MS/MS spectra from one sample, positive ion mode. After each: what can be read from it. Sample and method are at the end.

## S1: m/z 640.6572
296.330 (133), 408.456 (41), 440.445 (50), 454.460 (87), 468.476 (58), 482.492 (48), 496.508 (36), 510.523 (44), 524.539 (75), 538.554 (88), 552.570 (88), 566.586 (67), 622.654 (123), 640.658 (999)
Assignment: Best ion formula, uncertain: C41H86NO3+. Another ion of the same compound would help confirm this. (p = 0.61). tR 63.8 min.

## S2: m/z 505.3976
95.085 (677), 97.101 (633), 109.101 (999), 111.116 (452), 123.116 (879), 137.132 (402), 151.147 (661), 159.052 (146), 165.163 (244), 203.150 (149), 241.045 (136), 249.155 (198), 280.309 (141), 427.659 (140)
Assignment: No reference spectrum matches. Formula candidates: C30H53N2O4+ (score 0.53, explains 65%). Top candidate: [M+H]+ of C30H52N2O4. Assuming C30H53N2O4+: peaks explained: 151.147 C11H19+, 123.116 C9H15+, 111.116 C8H15+, 109.101 C8H13+, 97.101 C7H13+, 95.085 C7H11+. tR 63.9 min.

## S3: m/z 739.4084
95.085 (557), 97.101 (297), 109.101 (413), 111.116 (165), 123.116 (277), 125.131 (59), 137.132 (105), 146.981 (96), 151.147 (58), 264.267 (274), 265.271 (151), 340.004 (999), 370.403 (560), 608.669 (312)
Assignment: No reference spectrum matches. No formula scored well. Small ions: 109.101 C8H13+, 97.101 C7H13+, 95.085 C7H11+. tR 64.1 min.

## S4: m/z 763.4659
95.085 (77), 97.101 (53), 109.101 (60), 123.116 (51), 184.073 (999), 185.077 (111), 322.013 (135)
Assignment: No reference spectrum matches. No formula scored well. Small ions: 109.101 C8H13+, 97.101 C7H13+, 95.085 C7H11+. tR 64.2 min.

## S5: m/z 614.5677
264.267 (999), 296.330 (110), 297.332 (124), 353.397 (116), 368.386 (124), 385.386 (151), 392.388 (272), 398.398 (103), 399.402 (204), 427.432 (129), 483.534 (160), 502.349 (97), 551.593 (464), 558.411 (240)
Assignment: Best ion formula, uncertain: C37H76NO5+. A better scan would help confirm this. tR 64.3 min.

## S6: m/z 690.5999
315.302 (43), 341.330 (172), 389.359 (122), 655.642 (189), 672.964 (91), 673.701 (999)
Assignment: Composition C43H80NO5+; not identified further. A better scan would help confirm this. Much of the strong signal is not assigned to this ion. tR 64.3 min.

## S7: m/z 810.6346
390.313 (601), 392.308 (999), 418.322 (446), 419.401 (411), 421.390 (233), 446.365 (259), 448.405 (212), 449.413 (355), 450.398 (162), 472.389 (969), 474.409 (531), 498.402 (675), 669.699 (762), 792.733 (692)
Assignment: Best ion formula, uncertain: C47H89NO7P+. Likely class: Glycerophospholipids. A better scan would help confirm this. (p = 0.84). tR 64.4 min.

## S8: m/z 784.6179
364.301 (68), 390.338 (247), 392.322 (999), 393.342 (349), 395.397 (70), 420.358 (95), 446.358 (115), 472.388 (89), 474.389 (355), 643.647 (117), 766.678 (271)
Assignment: Main product ions: 472.388 C27H55NO3P+, 420.358 C23H51NO3P+. Best ion formula, uncertain: C45H87NO7P+. tR 64.5 min.

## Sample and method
Organism or sample type: Homo sapiens
Mass spectrometer: LTQ Orbitrap Velos
Run details: extract: MPLEx chloroform phase (lipids); treatment: icMERS-CoV infection; material: primary human microvascular endothelial cells; method: lipidomics, positive mode, HSS T3 column, LTQ Orbitrap Velos; time: 0 h
Project: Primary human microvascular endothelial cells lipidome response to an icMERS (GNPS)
Tags: omics, lipidomics, MERS-CoV
Repository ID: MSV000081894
